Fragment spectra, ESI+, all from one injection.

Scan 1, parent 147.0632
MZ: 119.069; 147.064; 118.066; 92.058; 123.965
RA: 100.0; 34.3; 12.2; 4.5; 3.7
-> Neutral losses: CO to 119.069. No confident formula. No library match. Observed at 0.9 min.

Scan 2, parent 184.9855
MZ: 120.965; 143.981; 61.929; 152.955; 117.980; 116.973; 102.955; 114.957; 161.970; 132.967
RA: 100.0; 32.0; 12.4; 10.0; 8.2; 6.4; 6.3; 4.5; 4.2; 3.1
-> Reads as inorganic or metal-containing ion. (p = 0.80). Observed at 9.6 min.

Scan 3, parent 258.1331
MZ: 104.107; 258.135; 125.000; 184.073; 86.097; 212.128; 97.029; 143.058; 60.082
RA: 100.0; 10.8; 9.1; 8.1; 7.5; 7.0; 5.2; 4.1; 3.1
assignment: C5H14NO+; C12H20NO5+ (precursor); -; -; C5H12N+; C11H18NO3+ (CH2O2 lost); C5H5O2+; -; -
-> Ion formula C12H20NO5+; adduct and structure open. Class: Carboxylic acids and derivatives. This scan alone may not settle the call. (p = 0.93). Observed at 0.4 min.

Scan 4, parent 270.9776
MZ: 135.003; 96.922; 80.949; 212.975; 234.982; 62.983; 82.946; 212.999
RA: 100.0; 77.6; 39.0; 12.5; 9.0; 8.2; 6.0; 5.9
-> Reads as inorganic or metal-containing ion. This scan alone may not settle the call. (p = 0.78). Observed at 0.3 min.

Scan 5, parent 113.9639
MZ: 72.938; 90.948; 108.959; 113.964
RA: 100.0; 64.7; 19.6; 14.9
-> Probably not a sample metabolite as such: iron adduct ion, FeC2H4NO+. (p = 0.97). Observed at 0.9 min.

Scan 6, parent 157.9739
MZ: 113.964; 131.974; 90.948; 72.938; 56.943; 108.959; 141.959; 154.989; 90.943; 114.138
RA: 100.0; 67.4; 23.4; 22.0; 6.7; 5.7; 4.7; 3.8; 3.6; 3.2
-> Reads as inorganic or metal-containing ion. (p = 0.80). Observed at 0.2 min.

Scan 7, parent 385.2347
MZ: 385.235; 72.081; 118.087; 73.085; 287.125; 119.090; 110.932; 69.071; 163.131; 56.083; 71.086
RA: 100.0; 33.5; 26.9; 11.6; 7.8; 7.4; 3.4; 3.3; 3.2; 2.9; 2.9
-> Best ion formula, uncertain: C22H34NaO4+. Observed at 8.5 min.

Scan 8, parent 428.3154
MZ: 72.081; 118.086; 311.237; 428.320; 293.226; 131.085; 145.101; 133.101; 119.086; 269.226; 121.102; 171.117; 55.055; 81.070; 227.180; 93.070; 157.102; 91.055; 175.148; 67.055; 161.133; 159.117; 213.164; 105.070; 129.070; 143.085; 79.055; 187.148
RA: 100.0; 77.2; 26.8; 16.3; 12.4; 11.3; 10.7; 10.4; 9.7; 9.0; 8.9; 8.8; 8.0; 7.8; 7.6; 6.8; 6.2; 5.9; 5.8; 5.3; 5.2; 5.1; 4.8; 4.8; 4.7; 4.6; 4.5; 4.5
assignment: C4H10N+; C5H12NO2+; C22H31O+; C27H42NO3+ (precursor); -; C10H11+; C11H13+; C10H13+; C9H11+; C20H29+; C9H13+; C13H15+; C4H7+; C6H9+; C17H23+; C7H9+; C12H13+; C7H7+; C13H19+; C5H7+; C12H17+; C12H15+; C16H21+; C8H9+; C10H9+; C11H11+; C6H7+; C14H19+
-> Tentatively the lipid FA 22:6 amide of valine (C27H41NO3, [M+H]+). (p = 0.55). Observed at 7.6 min.

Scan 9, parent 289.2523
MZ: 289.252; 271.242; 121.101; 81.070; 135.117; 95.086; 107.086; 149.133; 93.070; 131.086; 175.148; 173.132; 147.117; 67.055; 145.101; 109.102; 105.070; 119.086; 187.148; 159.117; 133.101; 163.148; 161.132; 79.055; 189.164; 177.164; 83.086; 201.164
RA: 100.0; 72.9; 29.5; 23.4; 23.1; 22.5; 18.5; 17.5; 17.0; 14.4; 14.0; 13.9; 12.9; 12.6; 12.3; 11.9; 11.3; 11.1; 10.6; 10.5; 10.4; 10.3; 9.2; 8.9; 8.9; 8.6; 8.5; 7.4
assignment: C20H33O+ (precursor); C20H31+ (H2O lost); C9H13+; C6H9+; C10H15+; C7H11+; C8H11+; C11H17+; C7H9+; C10H11+; C13H19+; C13H17+; C11H15+; C5H7+; C11H13+; C8H13+; C8H9+; C9H11+; C14H19+; C12H15+; C10H13+; C12H19+; C12H17+; C6H7+; C14H21+; C13H21+; C6H11+; C15H21+ (C5H12O lost)
-> C20H33O+; most likely C20H34O2 as [M+H-H2O]+. No structure assigned. Class: Fatty Acyls. (p = 0.84). Observed at 8.1 min.

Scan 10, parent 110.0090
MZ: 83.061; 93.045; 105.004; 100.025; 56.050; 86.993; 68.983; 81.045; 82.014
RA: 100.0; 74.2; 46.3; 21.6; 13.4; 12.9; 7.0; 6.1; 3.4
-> Probably not a sample metabolite as such: magnesium adduct ion, MgC3H4NO2+. This scan alone may not settle the call. (p = 0.79). Observed at 0.3 min.

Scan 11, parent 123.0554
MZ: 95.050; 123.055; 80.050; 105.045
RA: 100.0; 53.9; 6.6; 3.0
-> Ion formula C6H7N2O+; adduct and structure open. Observed at 0.4 min.

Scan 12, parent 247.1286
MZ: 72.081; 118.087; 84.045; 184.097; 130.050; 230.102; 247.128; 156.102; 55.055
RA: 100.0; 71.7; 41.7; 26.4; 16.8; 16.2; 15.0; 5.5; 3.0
assignment: C4H10N+ valine immonium; C5H12NO2+ (*NC(C(=O)O)C(C)C); C4H6NO+; C9H14NO3+ (CH5NO2 lost); C5H8NO3+ (*C(=O)CCC(N)C(=O)O); C10H16NO5+ (NH3 lost); C10H19N2O5+ (precursor); C8H14NO2+ (C2H5NO3 lost); -
-> Likely gamma-glutamylvaline, CC(C)C(NC(=O)CCC(N)C(=O)O)C(=O)O (C10H18N2O5, [M+H]+). Class: Carboxylic acids and derivatives. (p = 0.71). Observed at 0.5 min.
Possible structures for C10H18N2O5 [M+H]+ (probability): gamma-glutamylvaline, CC(C)C(NC(=O)CCC(N)C(=O)O)C(=O)O 71% | 2-amino-5-[[(1S)-1-carboxybutyl]amino]-5-oxopentanoic acid, CCCC(NC(=O)CCC(N)C(=O)O)C(=O)O 4% | something else 25%

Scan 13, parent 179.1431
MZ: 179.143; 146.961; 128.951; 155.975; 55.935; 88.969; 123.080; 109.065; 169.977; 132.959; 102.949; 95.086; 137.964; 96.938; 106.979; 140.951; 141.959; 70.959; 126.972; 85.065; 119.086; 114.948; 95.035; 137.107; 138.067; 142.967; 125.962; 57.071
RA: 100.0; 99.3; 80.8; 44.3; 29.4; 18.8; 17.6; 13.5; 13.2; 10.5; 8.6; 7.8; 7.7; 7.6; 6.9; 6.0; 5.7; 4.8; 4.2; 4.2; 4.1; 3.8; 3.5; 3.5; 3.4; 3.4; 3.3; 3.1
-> Ion formula C12H19O+; adduct and structure open. Much of the strong signal is not assigned to this ion. Observed at 6.3 min.

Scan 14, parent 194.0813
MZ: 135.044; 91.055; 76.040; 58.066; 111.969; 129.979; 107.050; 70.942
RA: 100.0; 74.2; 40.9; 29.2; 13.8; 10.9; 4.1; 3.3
assignment: C8H7O2+ (C2H5NO lost); C7H7+ benzyl/tropylium; C2H6NO2+; C3H8N+; -; -; C7H7O+ (C3H5NO2 lost); -
-> Likely Phenylacetylglycine, O=C(O)CNC(=O)Cc1ccccc1 (C10H11NO3, [M+H]+). Class: Carboxylic acids and derivatives. (p = 0.89). Observed at 2.0 min.
Possible structures for C10H11NO3 [M+H]+ (probability): Phenylacetylglycine, O=C(O)CNC(=O)Cc1ccccc1 89% | something else 11%

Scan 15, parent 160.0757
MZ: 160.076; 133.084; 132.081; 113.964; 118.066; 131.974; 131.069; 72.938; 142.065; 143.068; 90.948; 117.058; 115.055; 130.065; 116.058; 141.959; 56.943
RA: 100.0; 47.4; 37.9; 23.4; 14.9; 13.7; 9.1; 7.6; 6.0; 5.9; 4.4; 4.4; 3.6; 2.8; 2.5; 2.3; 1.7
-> Likely Indole-3-acetaldehyde, O=CCc1c[nH]c2ccccc12 (C10H9NO, [M+H]+). Observed at 0.9 min.

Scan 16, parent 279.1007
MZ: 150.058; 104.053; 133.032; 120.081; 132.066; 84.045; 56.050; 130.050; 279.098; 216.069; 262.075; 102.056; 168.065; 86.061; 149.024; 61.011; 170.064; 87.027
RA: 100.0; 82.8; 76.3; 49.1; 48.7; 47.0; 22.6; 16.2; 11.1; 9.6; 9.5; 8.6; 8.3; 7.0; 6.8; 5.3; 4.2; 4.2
assignment: C5H12NO2S+ (*NC(CCSC)C(=O)O); C4H10NS+; C5H9O2S+ (*C(CCSC)C(=O)O); C8H10N+; C5H10NO3+ (*C(=O)CCC(N)C(=O)O); C4H6NO+; C3H6N+; C5H8NO3+ (*C(=O)CCC(N)C(=O)O); C10H19N2O5S+ (precursor); C9H14NO3S+ (CH5NO2 lost); C10H16NO5S+ (NH3 lost); C4H8NO2+ (*CCC(N)C(=O)O); C8H10NO3+; C4H8NO+; C8H5O3+; C2H5S+; C8H12NOS+; C4H7S+
-> Likely gamma-Glutamylmethionine, CSCCC(NC(=O)CCC(N)C(=O)O)C(=O)O (C10H18N2O5S, [M+H]+). Class: Carboxylic acids and derivatives. (p = 0.83). Observed at 0.5 min.
Possible structures for C10H18N2O5S [M+H]+ (probability): gamma-Glutamylmethionine, CSCCC(NC(=O)CCC(N)C(=O)O)C(=O)O 83% | something else 17%

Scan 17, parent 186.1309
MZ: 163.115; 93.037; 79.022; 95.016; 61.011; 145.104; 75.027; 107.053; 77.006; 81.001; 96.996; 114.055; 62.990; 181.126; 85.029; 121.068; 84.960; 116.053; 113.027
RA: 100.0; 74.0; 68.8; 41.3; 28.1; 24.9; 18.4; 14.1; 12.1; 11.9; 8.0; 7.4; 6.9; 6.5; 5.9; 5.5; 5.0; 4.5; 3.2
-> No confident formula. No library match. Observed at 4.2 min.

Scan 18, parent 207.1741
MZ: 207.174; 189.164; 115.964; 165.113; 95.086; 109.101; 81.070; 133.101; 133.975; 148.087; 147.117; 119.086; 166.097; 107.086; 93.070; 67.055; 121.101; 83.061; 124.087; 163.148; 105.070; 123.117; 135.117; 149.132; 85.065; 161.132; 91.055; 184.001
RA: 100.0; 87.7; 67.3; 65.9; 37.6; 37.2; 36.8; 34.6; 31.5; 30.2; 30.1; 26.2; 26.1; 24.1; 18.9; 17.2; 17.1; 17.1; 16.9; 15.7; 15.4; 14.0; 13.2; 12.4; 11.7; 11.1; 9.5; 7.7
assignment: C14H23O+ (precursor); C14H21+ (H2O lost); -; -; C7H11+; C8H13+ (C6H10O lost); C6H9+; C10H13+ (C4H10O lost); -; -; C11H15+ (C3H8O lost); C9H11+ (C5H12O lost); -; C8H11+; C7H9+; C5H7+; C9H13+ (C5H10O lost); -; -; C12H19+ (C2H4O lost); C8H9+; C9H15+ (C5H8O lost); C10H15+ (C4H8O lost); C11H17+ (C3H6O lost); C5H9O+; C12H17+ (C2H6O lost); C7H7+; -
-> C14H23O+; most likely C14H22O as [M+H]+. No structure assigned. (p = 0.87). Observed at 7.9 min.

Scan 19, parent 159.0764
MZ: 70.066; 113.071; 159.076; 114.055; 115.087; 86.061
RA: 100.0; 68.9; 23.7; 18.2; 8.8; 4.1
assignment: C4H8N+ (C2H3NO3 lost); C5H9N2O+ (CH2O2 lost); C6H11N2O3+ (precursor); C5H8NO2+ (CH3NO lost); C5H11N2O+ (CO2 lost); C4H8NO+ (C2H3NO2 lost)
-> C6H11N2O3+; most likely C6H10N2O3 as [M+H]+. No structure assigned. Class: Carboxylic acids and derivatives. (p = 0.86). Observed at 0.4 min.
Possible structures for C6H10N2O3 [M+H]+ (probability): NC(CCCN=C=O)C(=O)O (in silico) 9% | 2-oxo-1,3-diazepane-4-carboxylic acid, O=C1NCCCC(C(=O)O)N1 7% | something else 84%

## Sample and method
Source: Mus musculus
Instrument: Q Exactive
Material: blood serum
Method: C18 RP UHPLC, Q Exactive, positive mode
Treatment: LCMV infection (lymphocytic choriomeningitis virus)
Extract: 80% methanol
Data set: Lab Serum Samples 11122019
Repository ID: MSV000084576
